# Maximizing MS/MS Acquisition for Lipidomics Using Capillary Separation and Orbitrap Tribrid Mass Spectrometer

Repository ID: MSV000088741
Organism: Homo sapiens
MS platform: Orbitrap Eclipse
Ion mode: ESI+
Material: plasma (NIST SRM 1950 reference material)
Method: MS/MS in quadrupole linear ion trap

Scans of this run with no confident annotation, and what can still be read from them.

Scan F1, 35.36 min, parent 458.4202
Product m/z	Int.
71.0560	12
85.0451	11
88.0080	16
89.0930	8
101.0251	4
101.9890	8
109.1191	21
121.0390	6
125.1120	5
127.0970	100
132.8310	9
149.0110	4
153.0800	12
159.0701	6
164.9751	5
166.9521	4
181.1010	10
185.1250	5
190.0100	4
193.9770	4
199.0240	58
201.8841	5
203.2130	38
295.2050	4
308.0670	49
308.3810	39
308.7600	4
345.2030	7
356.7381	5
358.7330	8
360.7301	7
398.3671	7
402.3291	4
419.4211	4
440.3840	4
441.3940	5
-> Ion formula probably C27H56NO4+. This scan alone may not settle the call. Much of the strong signal is not assigned to this ion.

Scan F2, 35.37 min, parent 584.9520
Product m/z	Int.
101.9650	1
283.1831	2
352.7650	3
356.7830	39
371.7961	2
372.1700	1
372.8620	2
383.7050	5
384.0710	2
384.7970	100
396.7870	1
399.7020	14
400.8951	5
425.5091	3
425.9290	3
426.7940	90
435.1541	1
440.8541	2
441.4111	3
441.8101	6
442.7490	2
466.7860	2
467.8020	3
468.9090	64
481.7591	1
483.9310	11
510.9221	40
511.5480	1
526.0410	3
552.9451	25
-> Reads as inorganic or metal-containing ion.

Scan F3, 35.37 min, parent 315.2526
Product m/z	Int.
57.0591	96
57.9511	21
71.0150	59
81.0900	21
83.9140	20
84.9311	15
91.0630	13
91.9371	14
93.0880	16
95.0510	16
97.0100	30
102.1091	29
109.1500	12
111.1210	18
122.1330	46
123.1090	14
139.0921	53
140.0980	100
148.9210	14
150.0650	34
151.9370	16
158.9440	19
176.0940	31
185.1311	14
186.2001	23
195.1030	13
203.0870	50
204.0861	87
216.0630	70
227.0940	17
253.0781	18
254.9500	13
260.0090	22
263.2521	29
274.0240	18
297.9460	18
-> Ion formula probably C18H35O4+. This scan alone may not settle the call. Much of the strong signal is not assigned to this ion.

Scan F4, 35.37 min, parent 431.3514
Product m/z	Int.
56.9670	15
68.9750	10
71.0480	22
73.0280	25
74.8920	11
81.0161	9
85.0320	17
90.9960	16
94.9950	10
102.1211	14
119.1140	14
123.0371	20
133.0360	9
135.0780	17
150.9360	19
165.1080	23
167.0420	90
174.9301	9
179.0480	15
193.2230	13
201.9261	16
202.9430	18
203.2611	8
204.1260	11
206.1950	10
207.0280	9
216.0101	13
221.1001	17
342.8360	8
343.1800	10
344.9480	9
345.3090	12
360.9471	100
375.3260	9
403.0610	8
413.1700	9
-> Ion formula probably C28H47O3+. This scan alone may not settle the call. Much of the strong signal is not assigned to this ion.

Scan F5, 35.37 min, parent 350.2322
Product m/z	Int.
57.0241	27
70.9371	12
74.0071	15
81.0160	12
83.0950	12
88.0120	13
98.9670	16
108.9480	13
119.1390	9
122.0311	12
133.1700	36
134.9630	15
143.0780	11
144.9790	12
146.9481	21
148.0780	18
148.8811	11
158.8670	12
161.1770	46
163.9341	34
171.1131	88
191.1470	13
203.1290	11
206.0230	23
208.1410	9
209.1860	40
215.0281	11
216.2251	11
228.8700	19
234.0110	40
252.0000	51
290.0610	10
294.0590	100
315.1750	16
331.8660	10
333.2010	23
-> Ion formula probably C20H32NO4+. Much of the strong signal is not assigned to this ion.

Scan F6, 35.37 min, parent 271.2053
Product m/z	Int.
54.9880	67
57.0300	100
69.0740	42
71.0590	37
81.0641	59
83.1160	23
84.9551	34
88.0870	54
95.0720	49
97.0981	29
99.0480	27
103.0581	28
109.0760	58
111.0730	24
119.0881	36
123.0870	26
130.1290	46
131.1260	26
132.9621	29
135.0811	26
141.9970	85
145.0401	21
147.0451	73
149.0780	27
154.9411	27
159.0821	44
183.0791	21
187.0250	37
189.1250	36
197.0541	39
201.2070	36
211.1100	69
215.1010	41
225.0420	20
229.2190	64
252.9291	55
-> No annotation.

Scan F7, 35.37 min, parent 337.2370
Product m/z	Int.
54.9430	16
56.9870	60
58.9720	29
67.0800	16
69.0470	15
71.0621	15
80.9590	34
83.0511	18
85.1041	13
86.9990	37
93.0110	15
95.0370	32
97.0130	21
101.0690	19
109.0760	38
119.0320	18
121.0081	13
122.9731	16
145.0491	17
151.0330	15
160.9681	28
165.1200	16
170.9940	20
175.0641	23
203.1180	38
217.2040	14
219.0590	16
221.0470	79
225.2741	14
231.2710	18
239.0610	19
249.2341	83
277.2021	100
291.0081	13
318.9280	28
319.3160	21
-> Ion formula probably C20H33O4+. This scan alone may not settle the call. Much of the strong signal is not assigned to this ion.

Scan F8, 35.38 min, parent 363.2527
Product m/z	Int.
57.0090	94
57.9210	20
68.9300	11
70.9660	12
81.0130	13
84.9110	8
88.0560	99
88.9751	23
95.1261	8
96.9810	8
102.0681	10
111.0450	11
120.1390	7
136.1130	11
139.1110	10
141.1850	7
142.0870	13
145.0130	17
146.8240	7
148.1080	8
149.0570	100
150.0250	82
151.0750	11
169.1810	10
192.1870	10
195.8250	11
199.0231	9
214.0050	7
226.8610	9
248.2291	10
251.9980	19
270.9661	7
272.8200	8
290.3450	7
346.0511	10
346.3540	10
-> Ion formula probably C22H35O4+. Much of the strong signal is not assigned to this ion.

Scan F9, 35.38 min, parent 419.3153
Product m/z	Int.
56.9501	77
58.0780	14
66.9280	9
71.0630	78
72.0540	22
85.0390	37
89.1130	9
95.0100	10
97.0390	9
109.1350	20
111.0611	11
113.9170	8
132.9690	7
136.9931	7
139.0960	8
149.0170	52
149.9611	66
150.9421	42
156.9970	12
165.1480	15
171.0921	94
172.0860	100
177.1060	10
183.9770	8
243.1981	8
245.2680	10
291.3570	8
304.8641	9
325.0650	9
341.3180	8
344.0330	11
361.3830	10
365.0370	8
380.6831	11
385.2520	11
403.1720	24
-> Ion formula probably C26H43O4+. This scan alone may not settle the call. Much of the strong signal is not assigned to this ion.

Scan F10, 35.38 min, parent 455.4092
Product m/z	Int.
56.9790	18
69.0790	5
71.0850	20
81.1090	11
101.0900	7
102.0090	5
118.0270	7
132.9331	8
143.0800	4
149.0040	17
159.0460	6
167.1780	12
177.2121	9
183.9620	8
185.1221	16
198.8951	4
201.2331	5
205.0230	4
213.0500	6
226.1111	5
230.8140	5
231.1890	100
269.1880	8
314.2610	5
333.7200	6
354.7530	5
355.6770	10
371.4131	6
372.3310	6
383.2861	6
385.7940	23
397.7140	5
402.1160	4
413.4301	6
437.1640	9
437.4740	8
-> Ion formula probably C28H55O4+. Much of the strong signal is not assigned to this ion.

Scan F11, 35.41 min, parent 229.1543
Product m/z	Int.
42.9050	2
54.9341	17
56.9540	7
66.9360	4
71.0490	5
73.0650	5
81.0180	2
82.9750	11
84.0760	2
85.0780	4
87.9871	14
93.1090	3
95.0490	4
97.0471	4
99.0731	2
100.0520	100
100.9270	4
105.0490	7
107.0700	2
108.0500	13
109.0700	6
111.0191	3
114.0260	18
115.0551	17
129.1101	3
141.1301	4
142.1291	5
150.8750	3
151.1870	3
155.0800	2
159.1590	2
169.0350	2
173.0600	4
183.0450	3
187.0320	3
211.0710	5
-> Ion formula probably C11H21N2O3+. This scan alone may not settle the call.
Peak assignments: 71.0490 C4H7O+; 73.0650 C4H9O+; 95.0490 C6H7O+

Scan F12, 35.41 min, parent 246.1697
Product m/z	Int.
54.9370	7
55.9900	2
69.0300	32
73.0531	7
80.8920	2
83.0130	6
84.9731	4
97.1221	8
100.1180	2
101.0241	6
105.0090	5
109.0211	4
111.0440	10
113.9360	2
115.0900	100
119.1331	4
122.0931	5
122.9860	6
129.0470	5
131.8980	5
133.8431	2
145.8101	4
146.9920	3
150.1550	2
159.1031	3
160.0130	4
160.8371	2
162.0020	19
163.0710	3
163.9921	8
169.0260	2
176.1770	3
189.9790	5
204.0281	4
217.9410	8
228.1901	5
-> Ion formula probably C12H24NO4+. Much of the strong signal is not assigned to this ion.

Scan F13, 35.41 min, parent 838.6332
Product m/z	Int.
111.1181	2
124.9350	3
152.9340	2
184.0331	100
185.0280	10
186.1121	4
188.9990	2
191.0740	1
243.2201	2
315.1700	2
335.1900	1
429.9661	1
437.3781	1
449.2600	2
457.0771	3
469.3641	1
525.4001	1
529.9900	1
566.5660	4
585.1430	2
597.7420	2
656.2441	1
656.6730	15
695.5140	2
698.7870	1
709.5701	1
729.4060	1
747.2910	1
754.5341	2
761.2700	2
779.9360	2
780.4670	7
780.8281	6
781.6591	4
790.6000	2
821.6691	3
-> Ion formula probably C48H89NO8P+.

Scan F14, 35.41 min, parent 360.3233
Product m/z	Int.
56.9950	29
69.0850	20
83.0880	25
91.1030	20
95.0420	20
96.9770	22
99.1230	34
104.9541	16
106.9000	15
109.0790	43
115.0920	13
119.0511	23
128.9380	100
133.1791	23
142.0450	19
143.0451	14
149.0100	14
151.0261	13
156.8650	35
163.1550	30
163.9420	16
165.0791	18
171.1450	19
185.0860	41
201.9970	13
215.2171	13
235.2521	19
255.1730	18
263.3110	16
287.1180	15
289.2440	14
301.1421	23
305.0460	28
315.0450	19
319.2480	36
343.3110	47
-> No annotation.

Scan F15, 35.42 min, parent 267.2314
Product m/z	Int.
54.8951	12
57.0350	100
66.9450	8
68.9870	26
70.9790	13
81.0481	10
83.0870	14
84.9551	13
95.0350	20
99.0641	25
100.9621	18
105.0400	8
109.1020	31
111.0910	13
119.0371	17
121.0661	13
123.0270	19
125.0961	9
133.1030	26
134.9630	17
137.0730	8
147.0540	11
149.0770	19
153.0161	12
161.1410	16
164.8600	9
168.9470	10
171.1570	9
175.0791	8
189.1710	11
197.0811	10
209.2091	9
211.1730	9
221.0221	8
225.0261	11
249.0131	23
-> No annotation.

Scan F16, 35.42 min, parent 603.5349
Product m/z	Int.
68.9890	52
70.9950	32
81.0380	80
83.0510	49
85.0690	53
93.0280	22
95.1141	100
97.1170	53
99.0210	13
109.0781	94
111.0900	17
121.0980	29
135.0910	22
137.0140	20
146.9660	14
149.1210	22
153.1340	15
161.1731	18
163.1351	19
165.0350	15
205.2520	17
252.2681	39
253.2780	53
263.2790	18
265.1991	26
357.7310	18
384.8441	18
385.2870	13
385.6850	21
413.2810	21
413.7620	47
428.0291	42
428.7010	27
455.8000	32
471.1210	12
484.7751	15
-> Ion formula probably C39H71O4+.
